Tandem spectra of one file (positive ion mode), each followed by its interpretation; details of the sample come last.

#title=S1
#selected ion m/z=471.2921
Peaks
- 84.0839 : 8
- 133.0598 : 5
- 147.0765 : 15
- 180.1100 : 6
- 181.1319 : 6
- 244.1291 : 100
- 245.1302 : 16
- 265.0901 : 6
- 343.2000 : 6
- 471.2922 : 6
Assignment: Ion C21H39N6O6+, likely [M+H]+ of C21H38N6O6; structure open. A better scan would help confirm this. Confidence 0.90. It comes off at 0.5 min.
Possible structures for C21H38N6O6 [M+H]+ (probability): CC(C)C(NC(=O)C(N)CCCCN)C(=O)N1CCCC1C(=O)NC(CCC(N)=O)C(=O)O (in silico), p=0.14 | none of these, p=0.86

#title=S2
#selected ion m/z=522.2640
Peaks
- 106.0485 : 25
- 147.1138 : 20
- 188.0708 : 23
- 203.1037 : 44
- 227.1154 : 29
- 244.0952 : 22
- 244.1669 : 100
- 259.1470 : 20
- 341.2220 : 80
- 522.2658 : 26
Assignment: Small ions: 106.0485 C3H8NO3+. It comes off at 1.5 min.

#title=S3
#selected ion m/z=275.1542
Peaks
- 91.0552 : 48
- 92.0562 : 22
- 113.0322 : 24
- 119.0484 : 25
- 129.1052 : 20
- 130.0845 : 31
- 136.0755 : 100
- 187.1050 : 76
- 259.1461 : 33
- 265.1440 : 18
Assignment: Small ions: 91.0552 C7H7+. Often a marker: 91.0552 (benzyl or tropylium); isomers are possible. It comes off at 2.0 min.

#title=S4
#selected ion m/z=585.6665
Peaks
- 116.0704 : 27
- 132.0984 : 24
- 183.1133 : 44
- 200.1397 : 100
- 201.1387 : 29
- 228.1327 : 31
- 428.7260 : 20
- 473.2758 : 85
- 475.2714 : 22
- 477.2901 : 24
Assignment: Small ions: 116.0704 C5H10NO2+. It comes off at 4.9 min.

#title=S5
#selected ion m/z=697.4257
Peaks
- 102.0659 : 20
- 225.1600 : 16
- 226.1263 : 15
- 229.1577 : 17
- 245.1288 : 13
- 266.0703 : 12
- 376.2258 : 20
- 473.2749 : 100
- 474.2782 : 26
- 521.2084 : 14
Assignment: Unknown. It comes off at 5.1 min.

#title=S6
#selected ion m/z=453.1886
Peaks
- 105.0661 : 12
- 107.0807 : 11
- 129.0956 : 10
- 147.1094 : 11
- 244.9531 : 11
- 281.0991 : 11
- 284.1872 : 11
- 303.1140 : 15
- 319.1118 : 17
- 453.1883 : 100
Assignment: Tentative composition C24H30NaO7+. This ion alone may not settle the call. It comes off at 5.9 min.

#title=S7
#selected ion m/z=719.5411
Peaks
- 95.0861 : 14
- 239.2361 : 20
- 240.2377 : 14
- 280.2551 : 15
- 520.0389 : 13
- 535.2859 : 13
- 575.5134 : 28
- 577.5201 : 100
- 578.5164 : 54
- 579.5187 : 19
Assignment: Precursor loses C2H8NO4P to 578.5164. Tentative composition C39H77NO8P+. What was isolated is the M+1 isotope of that ion. Confidence 0.56. It comes off at 6.9 min.

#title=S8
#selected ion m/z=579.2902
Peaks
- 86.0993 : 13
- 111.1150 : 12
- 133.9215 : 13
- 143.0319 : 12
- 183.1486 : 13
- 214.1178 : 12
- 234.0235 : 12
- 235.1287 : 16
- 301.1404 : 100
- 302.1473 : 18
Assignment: Tentative composition C32H44NaO8+. A better scan would help confirm this. Confidence 0.82. It comes off at 7.4 min.

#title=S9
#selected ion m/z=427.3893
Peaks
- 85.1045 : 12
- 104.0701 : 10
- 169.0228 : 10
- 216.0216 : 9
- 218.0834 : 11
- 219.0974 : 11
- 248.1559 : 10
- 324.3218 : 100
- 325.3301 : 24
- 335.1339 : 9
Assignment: Ion C25H51N2O3+, likely [M+H]+ of C25H50N2O3; structure open. Some main peaks are unassigned, so the spectrum may be mixed. It comes off at 7.4 min.

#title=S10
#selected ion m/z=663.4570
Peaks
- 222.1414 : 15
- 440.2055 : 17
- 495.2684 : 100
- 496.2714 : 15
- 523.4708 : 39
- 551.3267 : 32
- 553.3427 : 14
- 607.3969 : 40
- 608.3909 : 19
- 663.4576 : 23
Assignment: The ion is C42H64O4P+. A better scan would help confirm this. It comes off at 7.7 min.

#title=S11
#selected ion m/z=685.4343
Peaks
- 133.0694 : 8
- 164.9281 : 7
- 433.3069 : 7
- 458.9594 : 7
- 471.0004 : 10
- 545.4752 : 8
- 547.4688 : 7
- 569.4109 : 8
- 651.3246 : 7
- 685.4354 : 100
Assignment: Tentative composition C42H63NaO4P+. This ion alone may not settle the call. It comes off at 7.7 min.

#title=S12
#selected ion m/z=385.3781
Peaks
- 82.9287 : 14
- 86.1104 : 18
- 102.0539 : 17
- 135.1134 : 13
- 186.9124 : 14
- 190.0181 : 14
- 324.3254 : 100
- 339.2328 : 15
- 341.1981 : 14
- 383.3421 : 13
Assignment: Tentative composition C23H49N2O2+. A better scan would help confirm this. It comes off at 7.8 min.

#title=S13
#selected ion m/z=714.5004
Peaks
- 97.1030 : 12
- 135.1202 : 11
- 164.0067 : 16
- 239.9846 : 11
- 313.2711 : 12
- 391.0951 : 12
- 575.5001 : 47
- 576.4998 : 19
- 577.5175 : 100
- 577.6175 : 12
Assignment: Tentative composition C39H73NO8P+. A better scan would help confirm this. Confidence 0.68. It comes off at 8.0 min.

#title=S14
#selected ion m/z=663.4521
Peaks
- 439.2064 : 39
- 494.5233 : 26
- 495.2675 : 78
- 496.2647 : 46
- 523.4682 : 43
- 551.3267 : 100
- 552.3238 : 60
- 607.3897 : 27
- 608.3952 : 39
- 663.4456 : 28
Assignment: Precursor loses C4H8 to 607.3897. Tentatively Tris(2,4-di-tert-butylphenyl)phosphate, CC(C)(C)c1ccc(OP(=O)(Oc2ccc(C(C)(C)C)cc2C(C)(C)C)Oc2ccc(C(C)(C)C)cc2C(C)(C)C)c(C(C)(C)C)c1 or a related isomer (C42H63O4P, [M+H]+). It comes off at 8.2 min.

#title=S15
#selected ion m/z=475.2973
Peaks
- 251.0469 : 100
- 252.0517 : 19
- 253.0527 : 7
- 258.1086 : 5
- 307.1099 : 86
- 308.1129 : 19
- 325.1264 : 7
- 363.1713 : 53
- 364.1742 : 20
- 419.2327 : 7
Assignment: Assigned ions: 419.2327 C24H36O4P+, 363.1713 C20H28O4P+, 307.1099 C16H20O4P+. Tentatively bis(2,4-ditert-butylphenyl) hydrogen phosphate, CC(C)(C)c1ccc(OP(=O)(O)Oc2ccc(C(C)(C)C)cc2C(C)(C)C)c(C(C)(C)C)c1 (C28H43O4P, [M+H]+). Confidence 0.67. It comes off at 8.4 min.
Possible structures for C28H43O4P [M+H]+ (probability): bis(2,4-ditert-butylphenyl) hydrogen phosphate, CC(C)(C)c1ccc(OP(=O)(O)Oc2ccc(C(C)(C)C)cc2C(C)(C)C)c(C(C)(C)C)c1, p=0.67 | none of these, p=0.33

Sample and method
Species named by the depositors: Homo sapiens
Instrument: maXis
Preparation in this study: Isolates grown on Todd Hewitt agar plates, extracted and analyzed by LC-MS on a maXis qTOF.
Medium: Todd Hewitt agar
Material: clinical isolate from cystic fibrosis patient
Data set: CF Strains Todd Hewitt Agar
